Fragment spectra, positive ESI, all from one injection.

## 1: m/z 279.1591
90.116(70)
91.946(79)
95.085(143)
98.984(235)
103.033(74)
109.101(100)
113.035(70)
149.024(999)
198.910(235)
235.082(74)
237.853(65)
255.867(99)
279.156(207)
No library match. Formula: undetermined. Small ions: 109.101 C8H13+, 95.085 C7H11+. RT = 16 s

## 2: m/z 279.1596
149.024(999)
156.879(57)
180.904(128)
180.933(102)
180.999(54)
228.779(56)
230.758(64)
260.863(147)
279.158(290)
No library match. Formula: undetermined. RT = 77 s

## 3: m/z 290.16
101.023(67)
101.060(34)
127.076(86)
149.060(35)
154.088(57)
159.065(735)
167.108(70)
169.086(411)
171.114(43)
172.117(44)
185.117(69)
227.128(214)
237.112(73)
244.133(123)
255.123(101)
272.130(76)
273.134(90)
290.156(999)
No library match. Formula: undetermined. Small ions: 127.076 C7H11O2+, 101.023 C4H5O3+. RT = 162 s

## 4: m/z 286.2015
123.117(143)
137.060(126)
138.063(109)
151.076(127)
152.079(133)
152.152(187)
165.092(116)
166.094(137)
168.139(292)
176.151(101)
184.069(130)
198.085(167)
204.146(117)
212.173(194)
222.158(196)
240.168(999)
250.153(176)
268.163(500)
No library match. Formula: undetermined. Small ions: 168.139 C10H18NO+, 123.117 C9H15+. RT = 169 s

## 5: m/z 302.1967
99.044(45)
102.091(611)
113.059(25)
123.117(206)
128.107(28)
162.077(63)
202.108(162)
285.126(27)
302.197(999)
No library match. Formula: undetermined. Small ions: 123.117 C9H15+. RT = 173 s

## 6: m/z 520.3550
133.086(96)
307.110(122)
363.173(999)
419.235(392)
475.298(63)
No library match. Formula: undetermined. Small ions: 133.086 C6H13O3+. RT = 176 s

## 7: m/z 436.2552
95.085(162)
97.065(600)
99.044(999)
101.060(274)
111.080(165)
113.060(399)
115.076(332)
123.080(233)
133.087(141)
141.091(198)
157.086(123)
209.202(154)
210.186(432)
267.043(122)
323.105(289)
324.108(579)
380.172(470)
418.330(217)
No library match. Formula: undetermined. Small ions: 157.086 C8H13O3+, 141.091 C8H13O2+, 115.076 C6H11O2+, 95.085 C7H11+. RT = 182 s

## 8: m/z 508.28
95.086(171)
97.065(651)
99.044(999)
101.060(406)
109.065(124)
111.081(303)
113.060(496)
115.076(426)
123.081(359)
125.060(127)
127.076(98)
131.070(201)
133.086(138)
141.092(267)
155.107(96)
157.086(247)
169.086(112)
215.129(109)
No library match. Formula: undetermined. Small ions: 157.086 C8H13O3+, 141.092 C8H13O2+, 127.076 C7H11O2+, 125.060 C7H9O2+, 123.081 C8H11O+, 115.076 C6H11O2+, 109.065 C7H9O+, 95.086 C7H11+. RT = 187 s

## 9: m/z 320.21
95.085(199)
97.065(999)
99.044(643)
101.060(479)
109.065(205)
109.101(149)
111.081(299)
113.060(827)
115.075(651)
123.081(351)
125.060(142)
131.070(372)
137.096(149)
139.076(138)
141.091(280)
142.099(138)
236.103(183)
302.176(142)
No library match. Formula: undetermined. Small ions: 111.081 C7H11O+, 109.101 C8H13+, 109.065 C7H9O+, 95.085 C7H11+. RT = 190 s

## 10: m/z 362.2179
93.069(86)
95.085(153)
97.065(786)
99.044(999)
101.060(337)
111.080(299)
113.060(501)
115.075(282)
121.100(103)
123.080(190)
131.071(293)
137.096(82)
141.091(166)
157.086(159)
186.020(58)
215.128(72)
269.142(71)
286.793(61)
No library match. Formula: undetermined. Small ions: 131.071 C6H11O3+, 113.060 C6H9O2+, 101.060 C5H9O2+, 95.085 C7H11+, 93.069 C7H9+. RT = 193 s

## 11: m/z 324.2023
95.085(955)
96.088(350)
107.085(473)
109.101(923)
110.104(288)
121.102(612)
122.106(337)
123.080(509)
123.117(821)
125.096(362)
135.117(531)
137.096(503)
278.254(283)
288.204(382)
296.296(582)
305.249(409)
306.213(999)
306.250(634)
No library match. Formula: undetermined. Small ions: 123.117 C9H15+, 121.102 C9H13+, 109.101 C8H13+, 107.085 C8H11+, 95.085 C7H11+. RT = 195 s

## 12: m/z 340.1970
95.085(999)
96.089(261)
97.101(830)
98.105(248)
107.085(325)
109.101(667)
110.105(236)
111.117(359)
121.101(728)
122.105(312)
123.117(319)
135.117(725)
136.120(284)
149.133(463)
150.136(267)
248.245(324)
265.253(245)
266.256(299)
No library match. Formula: undetermined. Small ions: 135.117 C10H15+, 123.117 C9H15+, 121.101 C9H13+, 111.117 C8H15+, 109.101 C8H13+, 107.085 C8H11+, 97.101 C7H13+, 95.085 C7H11+. RT = 195 s

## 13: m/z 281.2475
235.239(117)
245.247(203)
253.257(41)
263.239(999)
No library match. Formula: undetermined. RT = 198 s

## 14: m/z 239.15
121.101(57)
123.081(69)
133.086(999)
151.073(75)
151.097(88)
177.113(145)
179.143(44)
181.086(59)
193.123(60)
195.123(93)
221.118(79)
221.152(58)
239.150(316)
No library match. Formula: undetermined. Small ions: 133.086 C6H13O3+. Possible markers: 133.086 (polyethylene glycol unit). RT = 204 s

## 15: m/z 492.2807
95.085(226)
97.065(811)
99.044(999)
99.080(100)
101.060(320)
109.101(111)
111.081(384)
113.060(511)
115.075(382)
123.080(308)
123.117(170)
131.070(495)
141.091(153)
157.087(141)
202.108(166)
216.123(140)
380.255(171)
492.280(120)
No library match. Formula: undetermined. Small ions: 157.087 C8H13O3+, 123.117 C9H15+, 109.101 C8H13+, 95.085 C7H11+. RT = 204 s

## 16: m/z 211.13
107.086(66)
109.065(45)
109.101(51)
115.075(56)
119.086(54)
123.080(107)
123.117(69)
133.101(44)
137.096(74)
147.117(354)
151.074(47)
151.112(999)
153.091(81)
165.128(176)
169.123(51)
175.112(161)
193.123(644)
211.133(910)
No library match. Formula: undetermined. Small ions: 137.096 C9H13O+. RT = 207 s

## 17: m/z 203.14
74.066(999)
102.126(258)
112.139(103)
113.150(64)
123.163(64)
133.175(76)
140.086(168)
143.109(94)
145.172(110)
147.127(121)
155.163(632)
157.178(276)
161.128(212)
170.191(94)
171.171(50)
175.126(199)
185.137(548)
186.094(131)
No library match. Formula: undetermined. RT = 217 s

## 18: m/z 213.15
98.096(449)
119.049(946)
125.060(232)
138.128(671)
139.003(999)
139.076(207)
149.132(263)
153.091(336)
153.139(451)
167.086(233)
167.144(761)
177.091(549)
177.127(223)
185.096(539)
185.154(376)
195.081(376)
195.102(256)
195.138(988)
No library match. Formula: undetermined. Small ions: 167.144 C11H19O+, 149.132 C11H17+, 138.128 C9H16N+. RT = 217 s

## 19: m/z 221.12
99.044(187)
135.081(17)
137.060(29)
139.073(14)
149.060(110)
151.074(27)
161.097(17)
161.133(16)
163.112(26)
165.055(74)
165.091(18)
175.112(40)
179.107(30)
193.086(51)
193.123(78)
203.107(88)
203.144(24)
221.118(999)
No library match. Formula: undetermined. RT = 220 s

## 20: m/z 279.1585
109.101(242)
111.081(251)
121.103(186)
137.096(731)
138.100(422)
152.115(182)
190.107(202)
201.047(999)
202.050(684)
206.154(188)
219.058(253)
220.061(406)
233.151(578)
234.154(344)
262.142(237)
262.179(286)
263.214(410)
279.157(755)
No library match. Formula: undetermined. Small ions: 137.096 C9H13O+, 111.081 C7H11O+, 109.101 C8H13+. RT = 222 s

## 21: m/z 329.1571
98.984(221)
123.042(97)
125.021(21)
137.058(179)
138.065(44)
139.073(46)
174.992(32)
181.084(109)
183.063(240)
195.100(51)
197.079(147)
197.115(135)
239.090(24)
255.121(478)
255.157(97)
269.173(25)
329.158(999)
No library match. Formula: undetermined. RT = 229 s

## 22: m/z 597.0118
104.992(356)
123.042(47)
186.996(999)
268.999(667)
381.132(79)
Reads as salt cluster ion (C14H21O14Na8+). Estimated probability 0.94. RT = 235 s

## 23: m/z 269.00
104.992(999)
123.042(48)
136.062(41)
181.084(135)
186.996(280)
Reads as salt cluster ion (C6H9O6Na4+). A better scan would help confirm this. Estimated probability 0.88. RT = 237 s

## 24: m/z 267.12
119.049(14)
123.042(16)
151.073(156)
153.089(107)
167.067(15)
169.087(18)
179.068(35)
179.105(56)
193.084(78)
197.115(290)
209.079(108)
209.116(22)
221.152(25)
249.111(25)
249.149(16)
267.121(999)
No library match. Formula: undetermined. Small ions: 169.087 C9H13O3+. RT = 239 s

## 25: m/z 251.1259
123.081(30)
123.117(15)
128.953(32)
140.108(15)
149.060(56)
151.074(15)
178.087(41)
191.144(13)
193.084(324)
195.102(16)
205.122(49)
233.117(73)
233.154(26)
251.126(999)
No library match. Formula: undetermined. Small ions: 123.081 C8H11O+. RT = 239 s

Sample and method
Species: Homo sapiens
Mass spectrometer: LTQ Orbitrap Velos
Material: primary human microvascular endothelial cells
Time: 36 h
Method: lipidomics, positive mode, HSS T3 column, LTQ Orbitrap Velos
Treatment: mock infection
Extract: MPLEx chloroform phase (lipids)
Data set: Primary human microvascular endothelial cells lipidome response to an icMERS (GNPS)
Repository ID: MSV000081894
